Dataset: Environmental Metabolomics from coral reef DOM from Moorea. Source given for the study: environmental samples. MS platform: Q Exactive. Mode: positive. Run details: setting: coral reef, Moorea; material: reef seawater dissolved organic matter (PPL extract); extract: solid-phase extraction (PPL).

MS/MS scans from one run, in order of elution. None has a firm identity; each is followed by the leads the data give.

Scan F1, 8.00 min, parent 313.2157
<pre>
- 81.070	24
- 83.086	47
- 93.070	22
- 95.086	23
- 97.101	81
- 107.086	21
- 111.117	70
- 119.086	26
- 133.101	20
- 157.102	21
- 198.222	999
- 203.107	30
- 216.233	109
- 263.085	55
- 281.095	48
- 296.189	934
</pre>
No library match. Formula: undetermined. Fragments with one fitting formula: 111.117 C8H15+, 97.101 C7H13+.

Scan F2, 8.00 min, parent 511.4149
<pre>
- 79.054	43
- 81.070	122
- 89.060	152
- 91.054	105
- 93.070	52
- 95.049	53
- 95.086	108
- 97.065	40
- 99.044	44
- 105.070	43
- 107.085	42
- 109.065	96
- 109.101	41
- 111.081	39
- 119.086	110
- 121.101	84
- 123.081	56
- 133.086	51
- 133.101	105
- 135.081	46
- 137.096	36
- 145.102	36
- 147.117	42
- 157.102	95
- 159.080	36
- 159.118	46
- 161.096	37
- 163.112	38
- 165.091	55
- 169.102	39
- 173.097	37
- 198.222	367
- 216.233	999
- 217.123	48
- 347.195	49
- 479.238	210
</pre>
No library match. Formula: undetermined. Fragments with one fitting formula: 157.102 C12H13+, 133.101 C10H13+, 133.086 C6H13O3+, 123.081 C8H11O+, 121.101 C9H13+, 119.086 C9H11+, 109.065 C7H9O+, 95.086 C7H11+, 95.049 C6H7O+, 93.070 C7H9+, 91.054 C7H7+, 89.060 C4H9O2+, 81.070 C6H9+.

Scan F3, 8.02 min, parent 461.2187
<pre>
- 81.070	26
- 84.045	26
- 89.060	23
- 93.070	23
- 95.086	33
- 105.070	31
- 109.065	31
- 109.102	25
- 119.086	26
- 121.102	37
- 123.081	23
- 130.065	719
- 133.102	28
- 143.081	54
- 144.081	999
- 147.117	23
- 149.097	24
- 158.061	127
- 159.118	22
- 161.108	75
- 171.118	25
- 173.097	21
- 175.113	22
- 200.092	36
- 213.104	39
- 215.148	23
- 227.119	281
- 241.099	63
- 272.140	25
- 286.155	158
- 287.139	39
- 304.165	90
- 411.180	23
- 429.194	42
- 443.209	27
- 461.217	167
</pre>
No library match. Formula: undetermined. Fragments with one fitting formula: 161.108 C10H13N2+, 144.081 C10H10N+, 143.081 C6H11N2O2+, 130.065 C9H8N+.

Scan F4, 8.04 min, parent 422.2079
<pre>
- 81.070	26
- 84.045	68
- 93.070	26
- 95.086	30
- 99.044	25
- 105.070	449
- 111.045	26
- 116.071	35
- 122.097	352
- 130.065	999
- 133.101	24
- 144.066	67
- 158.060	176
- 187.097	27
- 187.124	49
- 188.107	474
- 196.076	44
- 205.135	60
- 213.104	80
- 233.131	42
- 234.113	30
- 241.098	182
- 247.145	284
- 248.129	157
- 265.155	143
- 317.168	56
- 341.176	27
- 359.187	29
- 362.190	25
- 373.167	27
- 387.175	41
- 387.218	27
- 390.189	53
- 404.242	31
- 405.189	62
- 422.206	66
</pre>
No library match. Formula: undetermined. Fragments with one fitting formula: 144.066 C6H10NO3+, 130.065 C9H8N+, 122.097 C8H12N+, 105.070 C8H9+, 84.045 C4H6NO+.

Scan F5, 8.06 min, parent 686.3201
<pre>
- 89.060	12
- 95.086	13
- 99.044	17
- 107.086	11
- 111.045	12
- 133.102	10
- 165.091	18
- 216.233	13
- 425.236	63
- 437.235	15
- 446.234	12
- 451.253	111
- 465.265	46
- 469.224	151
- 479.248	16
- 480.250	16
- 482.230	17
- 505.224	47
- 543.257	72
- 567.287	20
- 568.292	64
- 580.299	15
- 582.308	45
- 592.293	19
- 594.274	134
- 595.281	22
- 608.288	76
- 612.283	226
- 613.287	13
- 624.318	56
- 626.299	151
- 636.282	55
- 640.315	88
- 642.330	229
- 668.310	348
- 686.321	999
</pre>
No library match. Formula: undetermined.

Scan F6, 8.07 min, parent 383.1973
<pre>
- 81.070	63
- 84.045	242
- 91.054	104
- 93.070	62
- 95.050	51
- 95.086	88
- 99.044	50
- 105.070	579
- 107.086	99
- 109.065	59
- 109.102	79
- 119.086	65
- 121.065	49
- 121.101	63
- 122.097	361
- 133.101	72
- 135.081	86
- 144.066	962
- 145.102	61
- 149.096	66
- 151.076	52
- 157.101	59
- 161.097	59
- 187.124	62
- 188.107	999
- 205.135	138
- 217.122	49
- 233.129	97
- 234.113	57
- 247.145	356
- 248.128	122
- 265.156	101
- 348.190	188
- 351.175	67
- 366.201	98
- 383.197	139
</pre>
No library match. Formula: undetermined. Fragments with one fitting formula: 157.101 C12H13+, 149.096 C10H13O+, 145.102 C11H13+, 144.066 C6H10NO3+, 135.081 C9H11O+, 133.101 C10H13+, 122.097 C8H12N+, 121.101 C9H13+, 119.086 C9H11+, 109.102 C8H13+, 109.065 C7H9O+, 107.086 C8H11+, 105.070 C8H9+, 99.044 C5H7O2+, 95.086 C7H11+, 95.050 C6H7O+, 93.070 C7H9+, 91.054 C7H7+, 84.045 C4H6NO+, 81.070 C6H9+.

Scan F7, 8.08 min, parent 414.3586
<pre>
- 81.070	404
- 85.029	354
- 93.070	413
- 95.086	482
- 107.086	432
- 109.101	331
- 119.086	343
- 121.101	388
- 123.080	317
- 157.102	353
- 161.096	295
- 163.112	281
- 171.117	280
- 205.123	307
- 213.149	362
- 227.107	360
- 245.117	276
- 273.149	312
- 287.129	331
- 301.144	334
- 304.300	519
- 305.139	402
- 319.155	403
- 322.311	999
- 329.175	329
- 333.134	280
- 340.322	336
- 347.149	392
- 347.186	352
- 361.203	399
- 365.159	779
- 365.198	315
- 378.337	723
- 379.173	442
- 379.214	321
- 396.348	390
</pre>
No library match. Formula: undetermined. Fragments with one fitting formula: 171.117 C13H15+, 163.112 C11H15O+, 157.102 C12H13+, 123.080 C8H11O+, 121.101 C9H13+, 119.086 C9H11+, 109.101 C8H13+, 107.086 C8H11+, 95.086 C7H11+, 93.070 C7H9+, 85.029 C4H5O2+, 81.070 C6H9+.

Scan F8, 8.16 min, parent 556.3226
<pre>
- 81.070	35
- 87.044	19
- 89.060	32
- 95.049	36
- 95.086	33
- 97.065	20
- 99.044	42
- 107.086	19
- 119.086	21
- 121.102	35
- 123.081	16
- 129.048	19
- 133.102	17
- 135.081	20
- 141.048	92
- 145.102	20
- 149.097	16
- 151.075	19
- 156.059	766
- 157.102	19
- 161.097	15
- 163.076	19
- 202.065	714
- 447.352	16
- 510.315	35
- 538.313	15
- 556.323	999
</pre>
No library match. Formula: undetermined. Fragments with one fitting formula: 99.044 C5H7O2+.

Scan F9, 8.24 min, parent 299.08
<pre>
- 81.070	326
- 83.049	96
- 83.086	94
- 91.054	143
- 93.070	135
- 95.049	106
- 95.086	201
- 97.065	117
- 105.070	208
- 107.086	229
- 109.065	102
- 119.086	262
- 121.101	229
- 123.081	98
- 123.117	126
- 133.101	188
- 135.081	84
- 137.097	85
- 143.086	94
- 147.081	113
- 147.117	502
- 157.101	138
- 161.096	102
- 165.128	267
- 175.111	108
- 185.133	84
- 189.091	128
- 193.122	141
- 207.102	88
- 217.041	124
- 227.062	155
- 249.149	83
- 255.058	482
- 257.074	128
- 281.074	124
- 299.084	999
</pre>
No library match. Formula: undetermined. Fragments with one fitting formula: 147.117 C11H15+, 143.086 C11H11+, 137.097 C9H13O+, 135.081 C9H11O+, 133.101 C10H13+, 123.117 C9H15+, 123.081 C8H11O+, 121.101 C9H13+, 119.086 C9H11+, 109.065 C7H9O+, 107.086 C8H11+, 105.070 C8H9+, 97.065 C6H9O+, 95.086 C7H11+, 95.049 C6H7O+, 93.070 C7H9+, 91.054 C7H7+, 83.086 C6H11+, 83.049 C5H7O+, 81.070 C6H9+.

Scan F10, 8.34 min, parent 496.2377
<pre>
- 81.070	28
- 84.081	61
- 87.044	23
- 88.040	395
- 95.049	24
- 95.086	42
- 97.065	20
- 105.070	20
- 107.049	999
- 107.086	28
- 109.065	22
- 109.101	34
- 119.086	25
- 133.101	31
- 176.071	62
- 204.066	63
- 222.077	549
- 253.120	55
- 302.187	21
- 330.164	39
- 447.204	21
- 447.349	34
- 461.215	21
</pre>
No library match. Formula: undetermined. Fragments with one fitting formula: 107.049 C7H7O+, 88.040 C3H6NO2+, 84.081 C5H10N+.

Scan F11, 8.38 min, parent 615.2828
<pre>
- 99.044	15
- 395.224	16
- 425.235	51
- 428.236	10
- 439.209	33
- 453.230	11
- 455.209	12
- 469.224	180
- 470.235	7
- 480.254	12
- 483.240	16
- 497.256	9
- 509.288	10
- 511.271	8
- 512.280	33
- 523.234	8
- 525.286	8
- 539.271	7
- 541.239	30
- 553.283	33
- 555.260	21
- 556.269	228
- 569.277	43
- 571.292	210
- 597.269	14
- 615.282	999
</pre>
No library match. Formula: undetermined. Fragments with one fitting formula: 99.044 C5H7O2+.

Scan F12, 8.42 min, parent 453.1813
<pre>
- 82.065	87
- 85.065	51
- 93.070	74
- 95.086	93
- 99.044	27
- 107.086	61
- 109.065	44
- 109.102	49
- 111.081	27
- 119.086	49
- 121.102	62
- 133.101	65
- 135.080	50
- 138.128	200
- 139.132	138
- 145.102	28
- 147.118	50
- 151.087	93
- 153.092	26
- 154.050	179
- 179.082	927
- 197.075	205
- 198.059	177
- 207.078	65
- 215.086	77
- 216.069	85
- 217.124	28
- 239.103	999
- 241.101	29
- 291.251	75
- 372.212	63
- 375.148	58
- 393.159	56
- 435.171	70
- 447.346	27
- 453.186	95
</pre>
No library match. Formula: undetermined. Fragments with one fitting formula: 154.050 C7H8NO3+, 151.087 C8H11N2O+, 138.128 C9H16N+, 135.080 C9H11O+, 133.101 C10H13+, 121.102 C9H13+, 107.086 C8H11+, 95.086 C7H11+, 93.070 C7H9+, 85.065 C5H9O+, 82.065 C5H8N+.

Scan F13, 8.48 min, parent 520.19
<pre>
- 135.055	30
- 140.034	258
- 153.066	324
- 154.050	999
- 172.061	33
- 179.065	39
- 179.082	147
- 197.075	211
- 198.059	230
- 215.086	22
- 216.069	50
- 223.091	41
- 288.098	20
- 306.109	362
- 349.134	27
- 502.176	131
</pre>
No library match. Formula: undetermined. Fragments with one fitting formula: 154.050 C7H8NO3+, 153.066 C7H9N2O2+, 140.034 C6H6NO3+.

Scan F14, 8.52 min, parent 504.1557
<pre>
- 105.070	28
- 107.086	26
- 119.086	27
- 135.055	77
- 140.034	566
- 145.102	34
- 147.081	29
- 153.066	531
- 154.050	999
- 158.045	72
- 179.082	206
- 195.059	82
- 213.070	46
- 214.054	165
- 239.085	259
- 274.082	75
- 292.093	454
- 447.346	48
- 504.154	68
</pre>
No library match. Formula: undetermined. Fragments with one fitting formula: 154.050 C7H8NO3+, 153.066 C7H9N2O2+, 140.034 C6H6NO3+.

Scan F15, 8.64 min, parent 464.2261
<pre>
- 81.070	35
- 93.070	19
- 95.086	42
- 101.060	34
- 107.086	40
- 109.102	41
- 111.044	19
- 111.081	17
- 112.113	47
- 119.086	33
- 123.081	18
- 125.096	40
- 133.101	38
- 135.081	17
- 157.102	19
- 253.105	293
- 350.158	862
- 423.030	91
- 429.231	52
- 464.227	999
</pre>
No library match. Formula: undetermined. Fragments with one fitting formula: 112.113 C7H14N+.

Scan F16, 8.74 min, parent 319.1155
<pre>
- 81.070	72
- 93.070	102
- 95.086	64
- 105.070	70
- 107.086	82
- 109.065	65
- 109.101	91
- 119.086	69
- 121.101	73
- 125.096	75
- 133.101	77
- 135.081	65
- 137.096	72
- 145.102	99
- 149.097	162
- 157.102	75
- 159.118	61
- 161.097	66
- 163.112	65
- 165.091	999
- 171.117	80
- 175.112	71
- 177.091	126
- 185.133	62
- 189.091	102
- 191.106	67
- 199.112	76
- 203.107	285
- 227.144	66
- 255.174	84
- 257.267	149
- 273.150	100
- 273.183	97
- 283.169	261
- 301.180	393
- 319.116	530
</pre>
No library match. Formula: undetermined. Fragments with one fitting formula: 163.112 C11H15O+, 159.118 C12H15+, 157.102 C12H13+, 149.097 C10H13O+, 145.102 C11H13+, 137.096 C9H13O+, 135.081 C9H11O+, 133.101 C10H13+, 125.096 C8H13O+, 121.101 C9H13+, 119.086 C9H11+, 109.101 C8H13+, 109.065 C7H9O+, 107.086 C8H11+, 105.070 C8H9+, 95.086 C7H11+, 93.070 C7H9+, 81.070 C6H9+.
